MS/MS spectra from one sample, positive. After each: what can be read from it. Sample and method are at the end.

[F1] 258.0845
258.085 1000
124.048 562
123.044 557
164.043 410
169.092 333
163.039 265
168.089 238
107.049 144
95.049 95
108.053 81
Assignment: By mass alone: 123.044 C7H7O2+, 107.049 C7H7O+, 95.049 C6H7O+. Retention 3.0 min.

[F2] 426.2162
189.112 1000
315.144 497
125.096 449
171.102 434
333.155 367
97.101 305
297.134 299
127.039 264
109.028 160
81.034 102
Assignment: Tentative formulas, best first: C18H36NO8S+ 0.37. By mass alone: 171.102 C9H15O3+, 127.039 C6H7O3+, 125.096 C8H13O+, 109.028 C6H5O2+, 97.101 C7H13+. Retention 3.1 min.

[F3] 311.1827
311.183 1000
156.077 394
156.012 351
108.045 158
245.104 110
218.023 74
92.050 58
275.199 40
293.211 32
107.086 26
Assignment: By mass alone: 156.077 C6H10N3O2+, 108.045 C6H6NO+, 107.086 C8H11+, 92.050 C6H6N+. Retention 3.1 min.

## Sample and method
Organism or sample type: Mus musculus
Instrument: Q Exactive
Preparation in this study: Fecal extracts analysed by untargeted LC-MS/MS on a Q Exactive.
Medium: normal chow diet
Material: feces
Treatment: BSH active (BSH+)
Project: BSH diet mouse fecal QE
